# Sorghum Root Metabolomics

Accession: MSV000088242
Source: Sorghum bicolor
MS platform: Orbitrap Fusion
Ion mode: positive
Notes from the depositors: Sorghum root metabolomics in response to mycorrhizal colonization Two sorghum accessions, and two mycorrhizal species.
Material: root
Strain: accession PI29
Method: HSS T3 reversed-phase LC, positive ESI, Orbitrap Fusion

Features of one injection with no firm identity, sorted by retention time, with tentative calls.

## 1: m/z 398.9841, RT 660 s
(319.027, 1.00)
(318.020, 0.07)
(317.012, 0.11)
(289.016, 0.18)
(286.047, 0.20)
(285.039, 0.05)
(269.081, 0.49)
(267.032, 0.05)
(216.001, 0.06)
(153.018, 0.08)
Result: Likely formula C15H10O9S2 ([M+H]+, ion C15H11O9S2+).

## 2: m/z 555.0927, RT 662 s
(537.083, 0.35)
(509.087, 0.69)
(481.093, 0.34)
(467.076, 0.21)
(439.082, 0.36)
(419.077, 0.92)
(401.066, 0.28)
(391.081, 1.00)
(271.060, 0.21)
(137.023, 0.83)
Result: Likely formula C30H18O11 ([M+H]+, ion C30H19O11+).

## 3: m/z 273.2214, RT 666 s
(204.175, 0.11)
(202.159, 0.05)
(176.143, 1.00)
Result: Ion formula C19H29O+; adduct and structure open. This ion alone may not settle the call. Some main peaks are unassigned, so the spectrum may be mixed.

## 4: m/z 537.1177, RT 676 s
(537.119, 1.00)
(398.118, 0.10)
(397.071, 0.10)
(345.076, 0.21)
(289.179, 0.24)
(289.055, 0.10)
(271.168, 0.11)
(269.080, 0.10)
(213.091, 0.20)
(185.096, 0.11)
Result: Best ion formula, uncertain: C31H21O9+. This ion alone may not settle the call.

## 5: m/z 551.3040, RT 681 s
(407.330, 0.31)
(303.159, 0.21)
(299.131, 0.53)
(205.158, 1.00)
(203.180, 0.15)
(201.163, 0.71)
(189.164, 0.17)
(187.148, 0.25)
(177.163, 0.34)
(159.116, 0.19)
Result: Best ion formula, uncertain: C30H47O7S+. Estimated probability 0.82.
Annotated peaks: m/z 159.116 C12H15+; m/z 177.163 C13H21+; m/z 187.148 C14H19+; m/z 189.164 C14H21+; m/z 201.163 C15H21+; m/z 203.180 C15H23+; m/z 205.158 C14H21O+; m/z 303.159 C18H23O4+; m/z 407.330 C29H43O+ loss of CH4O6S

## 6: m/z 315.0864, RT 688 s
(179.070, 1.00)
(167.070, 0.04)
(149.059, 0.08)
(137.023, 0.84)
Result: Likely formula C17H14O6 ([M+H]+, ion C17H15O6+). Estimated probability 0.75.
Annotated peaks: m/z 137.023 C7H5O3+ loss of C10H10O3; m/z 149.059 C9H9O2+ loss of C8H6O4; m/z 167.070 C9H11O3+ loss of C8H4O3; m/z 179.070 C10H11O3+ loss of C7H4O3

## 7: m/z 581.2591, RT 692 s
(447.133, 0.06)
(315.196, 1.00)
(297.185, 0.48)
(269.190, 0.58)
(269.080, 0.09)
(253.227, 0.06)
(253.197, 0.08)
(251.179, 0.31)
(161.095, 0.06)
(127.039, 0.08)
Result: Ion formula C29H41O12+; adduct and structure open.

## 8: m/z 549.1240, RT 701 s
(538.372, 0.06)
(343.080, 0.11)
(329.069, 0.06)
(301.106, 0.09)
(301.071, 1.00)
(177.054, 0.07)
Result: Likely formula C25H24O14 ([M+H]+, ion C25H25O14+). Likely class: Flavonoids. Estimated probability 0.72.
Possible structures (probability): Chrysoeriol 7-O-(6''-malonyl-glucoside), COc1cc(-c2cc(=O)c3c(O)cc(OC4OC(COC(=O)CC(=O)O)C(O)C(O)C4O)cc3o2)ccc1O as [M+H]+, p=23%; Luteolin 4'-methyl ether 7-(6''-malonylglucoside), COc1ccc(-c2cc(=O)c3c(O)cc(OC4OC(COC(=O)CC(=O)O)C(O)C(O)C4O)cc3o2)cc1O as [M+H]+, p=5%; Peonidin 3-(6''-malonyl-glucoside), COc1cc(-c2[o+]c3cc(O)cc(O)c3cc2OC2OC(COC(=O)CC(=O)O)C(O)C(O)C2O)ccc1O as [M]+, p=5%; none of these, p=67%
Annotated peaks: m/z 177.054 C10H9O3+; m/z 301.071 C16H13O6+; m/z 301.106 C17H17O5+; m/z 329.069 C10H17O12+; m/z 343.080 C18H15O7+
